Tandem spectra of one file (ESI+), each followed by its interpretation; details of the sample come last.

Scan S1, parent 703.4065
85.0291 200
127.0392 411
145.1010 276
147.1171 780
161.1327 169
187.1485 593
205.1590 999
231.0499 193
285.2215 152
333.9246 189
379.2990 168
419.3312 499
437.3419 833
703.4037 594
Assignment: Neutral losses: C12H20O10 to 379.2990. Peaks explained: 437.3419 C30H45O2+, 205.1590 C14H21O+, 187.1485 C14H19+, 147.1171 C11H15+. Ion formula probably C39H59O11+. (p = 0.81). Retention 6.6 min.

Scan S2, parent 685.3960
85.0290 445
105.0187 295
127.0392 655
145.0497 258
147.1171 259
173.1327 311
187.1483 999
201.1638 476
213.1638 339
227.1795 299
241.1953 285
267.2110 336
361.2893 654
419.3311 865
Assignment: Neutral losses: C12H20O10 to 361.2893. Ion formula probably C39H57O10+. This ion alone may not settle the call. (p = 0.78). Retention 6.6 min.

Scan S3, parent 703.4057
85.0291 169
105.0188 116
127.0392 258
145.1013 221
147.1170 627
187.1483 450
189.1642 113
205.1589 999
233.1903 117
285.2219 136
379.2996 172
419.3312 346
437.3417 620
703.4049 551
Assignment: Neutral losses: C12H20O10 to 379.2996. Fragments: 437.3417 C30H45O2+, 205.1589 C14H21O+, 187.1483 C14H19+, 147.1170 C11H15+. Ion formula probably C39H59O11+. (p = 0.81). Retention 6.6 min.

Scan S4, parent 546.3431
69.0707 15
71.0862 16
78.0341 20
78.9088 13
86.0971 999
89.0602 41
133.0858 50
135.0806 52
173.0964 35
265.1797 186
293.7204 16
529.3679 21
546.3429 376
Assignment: Main product ions: 265.1797 C16H25O3+, 135.0806 C9H11O+, 86.0971 C5H12N+. Ion formula probably C31H48NO7+. (p = 0.68). Retention 6.6 min.

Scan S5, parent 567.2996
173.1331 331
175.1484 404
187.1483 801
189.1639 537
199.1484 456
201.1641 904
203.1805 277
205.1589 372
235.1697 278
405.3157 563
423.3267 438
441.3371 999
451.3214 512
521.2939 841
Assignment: Neutral losses: CH2O2 to 521.2939. Fragment formulas: 521.2939 C29H45O6S+, 441.3371 C29H45O3+, 201.1641 C15H21+. Ion C30H47O8S+, likely [M+H]+ of C30H46O8S; structure open. (p = 0.71). Retention 6.7 min.

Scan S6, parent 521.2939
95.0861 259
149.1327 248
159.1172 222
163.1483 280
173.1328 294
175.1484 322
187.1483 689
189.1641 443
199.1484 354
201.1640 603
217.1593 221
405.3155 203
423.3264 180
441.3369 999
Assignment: Neutral losses: SO3 to 441.3369. Tentative formulas, best first: C29H45O6S+ (score 0.67, explains 96%). Top candidate: [M+H]+ of C29H44O6S. Assuming C29H45O6S+: main product ions: 441.3369 C29H45O3+, 201.1640 C15H21+, 187.1483 C14H19+. Retention 6.7 min.

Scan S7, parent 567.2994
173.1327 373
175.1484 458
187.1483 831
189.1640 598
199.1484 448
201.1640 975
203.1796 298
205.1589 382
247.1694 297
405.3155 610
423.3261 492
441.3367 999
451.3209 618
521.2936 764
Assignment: Neutral losses: CH2O2 to 521.2936. Ion C30H47O8S+, likely [M+H]+ of C30H46O8S; structure open. (p = 0.71). Retention 6.7 min.

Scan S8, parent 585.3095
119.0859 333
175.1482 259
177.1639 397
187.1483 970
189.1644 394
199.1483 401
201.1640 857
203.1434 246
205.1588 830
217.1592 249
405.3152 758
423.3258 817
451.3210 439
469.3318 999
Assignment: Assigned ions: 205.1588 C14H21O+, 201.1640 C15H21+, 187.1483 C14H19+. Ion C30H49O9S+, likely [M+H]+ of C30H48O9S; structure open. (p = 0.94). Retention 6.7 min.

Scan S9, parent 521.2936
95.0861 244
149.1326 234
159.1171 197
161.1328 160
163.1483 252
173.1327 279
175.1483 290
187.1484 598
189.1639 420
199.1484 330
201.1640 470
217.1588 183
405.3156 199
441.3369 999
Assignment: Neutral losses: SO3 to 441.3369. By mass alone: 173.1327 C13H17+, 163.1483 C12H19+, 159.1171 C12H15+, 149.1326 C11H17+, 95.0861 C7H11+. Tentative formulas, best first: C29H45O6S+ (score 0.81, explains 96%). Top candidate: [M+H]+ of C29H44O6S. Retention 6.7 min.

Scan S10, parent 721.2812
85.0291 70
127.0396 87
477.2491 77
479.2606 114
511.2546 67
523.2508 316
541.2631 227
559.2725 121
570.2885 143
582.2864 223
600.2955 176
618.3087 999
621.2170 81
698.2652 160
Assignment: By mass alone: 127.0396 C6H7O3+, 85.0291 C4H5O2+. Retention 6.7 min.

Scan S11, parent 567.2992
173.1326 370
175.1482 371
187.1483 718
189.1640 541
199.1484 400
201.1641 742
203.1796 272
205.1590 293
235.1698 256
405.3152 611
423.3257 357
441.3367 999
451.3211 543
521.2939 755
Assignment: Neutral losses: CH2O2 to 521.2939. Main product ions: 521.2939 C29H45O6S+, 441.3367 C29H45O3+, 201.1641 C15H21+. Ion C30H47O8S+, likely [M+H]+ of C30H46O8S; structure open. (p = 0.71). Retention 6.7 min.

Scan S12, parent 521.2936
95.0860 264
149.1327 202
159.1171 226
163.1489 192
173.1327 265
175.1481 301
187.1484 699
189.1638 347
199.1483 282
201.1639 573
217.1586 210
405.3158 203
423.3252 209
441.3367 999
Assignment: Neutral losses: SO3 to 441.3367. Tentative formulas, best first: C29H45O6S+ (score 0.81, explains 96%). Top candidate: [M+H]+ of C29H44O6S. Assuming C29H45O6S+: peaks explained: 441.3367 C29H45O3+, 201.1639 C15H21+, 189.1638 C14H21+, 187.1484 C14H19+. Retention 6.7 min.

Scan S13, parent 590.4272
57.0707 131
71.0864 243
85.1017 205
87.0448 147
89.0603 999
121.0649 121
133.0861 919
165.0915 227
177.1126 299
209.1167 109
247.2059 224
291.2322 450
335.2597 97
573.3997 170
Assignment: Neutral losses: NH3 to 573.3997. Tentatively CCCCCCCCCc1ccc(OCCOCCOCCOCCOCCOCCOCCOCCO)cc1 or a related isomer (C31H56O9, [M+NH4]+). Class: Phenol ethers. (p = 0.52). Retention 6.7 min.
Chance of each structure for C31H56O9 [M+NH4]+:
  CCCCCCCCCc1ccc(OCCOCCOCCOCCOCCOCCOCCOCCO)cc1 0.30
  CCCCCCC(C)(C)c1ccc(OCCOCCOCCOCCOCCOCCOCCOCCO)cc1 0.20
  other 0.50

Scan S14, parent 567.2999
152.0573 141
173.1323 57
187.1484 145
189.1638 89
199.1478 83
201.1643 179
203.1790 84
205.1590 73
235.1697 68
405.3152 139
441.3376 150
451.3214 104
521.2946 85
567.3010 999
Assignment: Neutral losses: CH2O2 to 521.2946. Peaks explained: 441.3376 C29H45O3+, 201.1643 C15H21+, 187.1484 C14H19+. Ion C30H47O8S+, likely [M+H]+ of C30H46O8S; structure open. (p = 0.70). Retention 6.8 min.

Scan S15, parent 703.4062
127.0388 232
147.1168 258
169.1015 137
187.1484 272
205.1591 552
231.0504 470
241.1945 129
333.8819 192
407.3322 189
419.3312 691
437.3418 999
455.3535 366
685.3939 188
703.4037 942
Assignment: Neutral losses: H2O to 685.3939. Peaks explained: 437.3418 C30H45O2+, 419.3312 C30H43O+, 231.0504 C9H11O7+, 205.1591 C14H21O+. Ion formula probably C39H59O11+. (p = 0.81). Retention 6.8 min.

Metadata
Source: Melissa officinalis
Acquired on: Orbitrap Fusion
Study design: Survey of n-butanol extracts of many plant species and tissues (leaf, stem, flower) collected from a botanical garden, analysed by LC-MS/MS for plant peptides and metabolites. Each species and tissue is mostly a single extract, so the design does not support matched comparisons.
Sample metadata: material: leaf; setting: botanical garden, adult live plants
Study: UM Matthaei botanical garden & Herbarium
